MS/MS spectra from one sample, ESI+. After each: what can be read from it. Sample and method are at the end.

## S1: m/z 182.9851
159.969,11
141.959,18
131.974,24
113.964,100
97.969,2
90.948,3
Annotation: Likely inorganic or metal-containing ion. Eluted at 0.5 min.

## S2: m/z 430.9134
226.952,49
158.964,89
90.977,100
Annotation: Likely salt cluster ion: C6H6O12Na7+. Eluted at 0.6 min.

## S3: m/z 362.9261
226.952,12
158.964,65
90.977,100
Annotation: Likely salt cluster ion: C5H5O10Na6+. Eluted at 0.6 min.

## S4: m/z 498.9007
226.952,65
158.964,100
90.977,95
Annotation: Likely salt cluster ion: C7H3O10F6Na6+. Eluted at 0.6 min.

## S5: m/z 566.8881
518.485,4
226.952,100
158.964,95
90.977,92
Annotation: Likely inorganic or metal-containing ion. Eluted at 0.6 min.

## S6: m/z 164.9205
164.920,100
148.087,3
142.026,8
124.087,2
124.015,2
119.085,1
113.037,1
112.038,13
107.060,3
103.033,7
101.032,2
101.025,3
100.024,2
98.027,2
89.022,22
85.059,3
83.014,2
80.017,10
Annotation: Unassigned. Eluted at 0.7 min.

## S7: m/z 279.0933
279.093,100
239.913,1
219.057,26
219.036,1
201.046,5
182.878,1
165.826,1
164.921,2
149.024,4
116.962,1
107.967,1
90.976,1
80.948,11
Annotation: The ion is C18H16OP+. A better scan would help confirm this. Eluted at 0.7 min.

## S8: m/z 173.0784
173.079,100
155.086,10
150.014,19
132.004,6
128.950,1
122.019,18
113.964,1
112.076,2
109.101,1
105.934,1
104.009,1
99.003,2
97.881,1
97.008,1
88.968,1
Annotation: Best ion formula, uncertain: C6H14NaO4+. This spectrum alone may not be enough to confirm it. Eluted at 1.0 min.

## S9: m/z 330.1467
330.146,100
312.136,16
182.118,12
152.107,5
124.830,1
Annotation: Best ion formula, uncertain: C17H25KNO3+. This ion alone may not settle the call. Eluted at 3.9 min.
Annotated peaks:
  152.107 C9H14NO+
  182.118 C10H16NO2+
  312.136 C17H23KNO2+ loss of H2O
  330.146 precursor

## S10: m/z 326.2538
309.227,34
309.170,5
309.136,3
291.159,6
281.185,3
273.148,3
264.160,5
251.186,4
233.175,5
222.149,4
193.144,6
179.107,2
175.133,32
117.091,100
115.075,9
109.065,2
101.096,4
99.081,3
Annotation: [M+NH4]+ of C15H32O6; a weak lead is PPG (5), CC(O)COC(C)COC(C)COC(C)COC(C)CO or something close to it. Eluted at 5.5 min.
Annotated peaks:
  101.096 C6H13O+
  115.075 C6H11O2+
  117.091 C6H13O2+
  175.133 C9H19O3+
  193.144 C9H21O4+
  233.175 C12H25O4+ loss of C3H11NO2
  309.227 C15H33O6+ loss of NH3
Possible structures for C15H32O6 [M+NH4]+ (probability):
  PPG (5), CC(O)COC(C)COC(C)COC(C)COC(C)CO (33%)
  OCCCOCCCOCCCOCCCOCCCO (22%)
  CC(O)COCC(C)OCC(C)OCC(C)OCC(C)O (in silico) (6%)
  CC(O)COC(C)COCC(C)OCC(C)OCC(C)O (4%)
  CC(O)COCC(C)OC(C)COCC(C)OC(C)CO (3%)
  something else (32%)

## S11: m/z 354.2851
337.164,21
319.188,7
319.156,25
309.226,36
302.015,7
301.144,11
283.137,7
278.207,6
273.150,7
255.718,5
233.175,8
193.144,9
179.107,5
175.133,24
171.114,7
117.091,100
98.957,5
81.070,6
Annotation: Likely formula C17H36O6 ([M+NH4]+, ion C17H40NO6+). Eluted at 5.5 min.
Annotated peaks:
  81.070 C6H9+
  117.091 C6H13O2+
  175.133 C9H19O3+
  179.107 C11H15O2+
  193.144 C9H21O4+
  309.226 C15H33O6+ loss of C2H7N
Possible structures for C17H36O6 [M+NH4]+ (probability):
  CCOCC(C)OCC(C)OCC(C)OCC(C)OCC(C)O (10%)
  CCOC(C)COC(C)COC(C)COC(C)COC(C)CO (6%)
  something else (84%)

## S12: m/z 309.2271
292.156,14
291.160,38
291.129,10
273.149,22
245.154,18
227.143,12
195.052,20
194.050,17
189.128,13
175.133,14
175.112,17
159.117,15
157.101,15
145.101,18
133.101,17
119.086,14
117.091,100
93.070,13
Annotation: Likely formula C15H32O6 ([M+H]+, ion C15H33O6+). A better scan would help confirm this. Eluted at 5.6 min.
Annotated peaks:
  93.070 C7H9+
  117.091 C6H13O2+
  119.086 C9H11+
  133.101 C10H13+
  145.101 C11H13+
  157.101 C12H13+
  159.117 C12H15+
  175.133 C9H19O3+
Possible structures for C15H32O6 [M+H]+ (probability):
  PPG (5), CC(O)COC(C)COC(C)COC(C)COC(C)CO (16%)
  CC(O)COCC(C)OC(C)COCC(C)OC(C)CO (4%)
  CC(O)COC(C)COCC(C)OCC(C)OCC(C)O (4%)
  something else (76%)

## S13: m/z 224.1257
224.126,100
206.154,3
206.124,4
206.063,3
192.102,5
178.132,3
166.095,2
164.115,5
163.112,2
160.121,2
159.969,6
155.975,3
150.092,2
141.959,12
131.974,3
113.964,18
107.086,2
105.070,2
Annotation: Likely inorganic or metal-containing ion. A better scan would help confirm this. Eluted at 5.6 min.

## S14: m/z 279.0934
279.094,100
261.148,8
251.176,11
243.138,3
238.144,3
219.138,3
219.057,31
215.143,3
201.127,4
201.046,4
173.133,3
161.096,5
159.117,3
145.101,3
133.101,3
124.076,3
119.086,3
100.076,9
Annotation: The ion is C18H16OP+. A better scan would help confirm this. Eluted at 5.6 min.

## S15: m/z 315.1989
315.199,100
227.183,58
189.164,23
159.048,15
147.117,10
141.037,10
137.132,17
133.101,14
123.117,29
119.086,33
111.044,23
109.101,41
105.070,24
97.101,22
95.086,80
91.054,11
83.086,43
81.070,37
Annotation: Formula candidates: C17H31O3S+, score 0.68. Assuming C17H31O3S+: fragments: 227.183 C14H27S+, 189.164 C14H21+, 159.048 C7H11O2S+, 147.117 C11H15+, 141.037 C7H9OS+, 137.132 C10H17+, 133.101 C10H13+, 123.117 C9H15+, 119.086 C9H11+, 111.044 C6H7O2+, 109.101 C8H13+, 105.070 C8H9+, 97.101 C7H13+, 95.086 C7H11+, 91.054 C7H7+, 83.086 C6H11+, 81.070 C6H9+. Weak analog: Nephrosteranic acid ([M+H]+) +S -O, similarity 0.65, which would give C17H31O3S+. Eluted at 5.8 min.

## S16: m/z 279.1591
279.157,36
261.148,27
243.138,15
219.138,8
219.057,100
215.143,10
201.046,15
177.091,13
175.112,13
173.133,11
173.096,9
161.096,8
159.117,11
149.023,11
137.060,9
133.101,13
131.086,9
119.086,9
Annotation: The ion is C16H23O4+. A better scan would help confirm this. Eluted at 5.9 min.
Annotated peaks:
  119.086 C9H11+
  131.086 C10H11+
  133.101 C10H13+
  137.060 C8H9O2+
  149.023 C8H5O3+
  159.117 C12H15+
  161.096 C11H13O+
  173.096 C12H13O+
  173.133 C13H17+
  175.112 C12H15O+
  177.091 C11H13O2+
  215.143 C15H19O+ loss of CH2O2 + H2O
  219.138 C14H19O2+ loss of C2H4O2
  243.138 C16H19O2+ loss of 2 H2O
  261.148 C16H21O3+ loss of H2O
  279.157 precursor

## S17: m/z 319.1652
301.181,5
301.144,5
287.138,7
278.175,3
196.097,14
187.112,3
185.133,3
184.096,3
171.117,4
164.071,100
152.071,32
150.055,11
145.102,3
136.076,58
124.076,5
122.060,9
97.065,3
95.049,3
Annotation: Likely formula C17H22N2O4 ([M+H]+, ion C17H23N2O4+). Eluted at 5.9 min.
Annotated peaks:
  122.060 C7H8NO+
  124.076 C7H10NO+
  136.076 C8H10NO+
  150.055 C8H8NO2+
  152.071 C8H10NO2+
  164.071 C9H10NO2+
  171.117 C13H15+
  196.097 C10H14NO3+

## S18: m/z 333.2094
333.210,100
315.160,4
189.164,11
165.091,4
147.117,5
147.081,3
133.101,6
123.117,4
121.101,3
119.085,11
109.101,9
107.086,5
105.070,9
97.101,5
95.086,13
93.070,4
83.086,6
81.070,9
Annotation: Formula candidates: C17H33O4S+, score 0.89; C20H30ClN2+, score 0.11. The first would be C17H32O4S as [M+H]+. Assuming C17H33O4S+: fragments: 189.164 C14H21+, 165.091 C10H13O2+, 147.117 C11H15+, 147.081 C10H11O+, 133.101 C10H13+, 123.117 C9H15+, 121.101 C9H13+, 119.085 C9H11+, 109.101 C8H13+, 107.086 C8H11+, 105.070 C8H9+, 97.101 C7H13+, 95.086 C7H11+, 93.070 C7H9+, 83.086 C6H11+, 81.070 C6H9+. Eluted at 6.2 min.

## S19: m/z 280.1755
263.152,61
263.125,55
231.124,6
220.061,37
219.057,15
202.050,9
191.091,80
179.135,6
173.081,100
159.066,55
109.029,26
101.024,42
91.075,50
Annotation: Likely formula C12H22O6 ([M+NH4]+, ion C12H26NO6+). Eluted at 6.7 min.

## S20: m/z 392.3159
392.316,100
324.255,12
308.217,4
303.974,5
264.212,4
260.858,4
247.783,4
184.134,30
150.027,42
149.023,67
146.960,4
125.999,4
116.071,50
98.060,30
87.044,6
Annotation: Best ion formula, uncertain: C24H42NO3+. Eluted at 6.7 min.
Annotated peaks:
  87.044 C4H7O2+
  98.060 C5H8NO+
  116.071 C5H10NO2+
  149.023 C8H5O3+
  184.134 C10H18NO2+
  392.316 precursor

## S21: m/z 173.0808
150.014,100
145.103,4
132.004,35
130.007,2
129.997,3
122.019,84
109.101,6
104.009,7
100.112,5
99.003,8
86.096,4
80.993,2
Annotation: Best ion formula, uncertain: C8H13O4+. This spectrum alone may not be enough to confirm it. Some main peaks are unassigned, so the spectrum may be mixed. Eluted at 6.7 min.

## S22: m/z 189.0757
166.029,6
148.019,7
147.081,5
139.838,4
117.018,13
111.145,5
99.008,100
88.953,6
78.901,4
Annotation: Likely formula C8H12O5 ([M+H]+, ion C8H13O5+). Eluted at 6.8 min.
Annotated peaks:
  99.008 C4H3O3+ loss of C4H10O2
  117.018 C4H5O4+ loss of C4H8O

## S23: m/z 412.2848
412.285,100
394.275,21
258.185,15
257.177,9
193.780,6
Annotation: Likely formula C26H37NO3 ([M+H]+, ion C26H38NO3+). Eluted at 6.9 min.
Annotated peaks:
  257.177 C17H23NO+•
  258.185 C17H24NO+
  394.275 C26H36NO2+ loss of H2O
  412.285 precursor
Possible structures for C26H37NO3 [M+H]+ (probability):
  Dysolenticin J, CC1(C)C(O)CCC2(C)C3CCC4(C)C(C5=CC(=O)NC5=O)CCC4(C)C3=CCC12 (30%)
  C=C1CCCC2(C)CC3OC(=O)C(CN(CC)CC(C)(O)c4ccccc4)C3CC12 (29%)
  CCN(CC1C(=O)OC2CC3(C)CCCC(C)=C3CC21)CC(C)(O)c1ccccc1 (9%)
  CCN(CC1C(=O)OC2CC3(C)CCCC(C)C3=CC21)CC(C)(O)c1ccccc1 (6%)
  something else (26%)

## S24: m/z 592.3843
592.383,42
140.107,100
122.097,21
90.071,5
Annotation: Best ion formula, uncertain: C33H54NO8+. A better scan would help confirm this. Eluted at 7.0 min.
Annotated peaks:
  122.097 C8H12N+
  140.107 C8H14NO+
  592.383 precursor

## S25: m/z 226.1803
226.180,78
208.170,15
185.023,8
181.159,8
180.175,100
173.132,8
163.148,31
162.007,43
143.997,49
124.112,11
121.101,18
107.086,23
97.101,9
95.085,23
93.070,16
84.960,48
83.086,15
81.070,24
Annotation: Best ion formula, uncertain: C13H24NO2+. Eluted at 7.4 min.
Annotated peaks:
  81.070 C6H9+
  83.086 C6H11+
  93.070 C7H9+
  95.085 C7H11+
  97.101 C7H13+
  107.086 C8H11+
  121.101 C9H13+
  124.112 C8H14N+
  163.148 C12H19+ loss of CH5NO2
  173.132 C13H17+ loss of 2 H2O + NH3
  180.175 C12H22N+ loss of CH2O2
  181.159 C12H21O+ loss of CH3NO
  208.170 C13H22NO+ loss of H2O
  226.180 precursor

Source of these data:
Source given for the study: environmental samples
Instrument: Q Exactive
Study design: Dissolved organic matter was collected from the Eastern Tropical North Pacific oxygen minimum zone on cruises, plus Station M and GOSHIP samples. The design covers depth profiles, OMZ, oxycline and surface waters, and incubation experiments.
Setting: oxycline
Extract: solid phase extraction (PPL), methanol
Material: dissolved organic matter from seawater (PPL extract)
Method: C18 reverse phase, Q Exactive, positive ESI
Data set: Lab ETNP 2017 and 2018
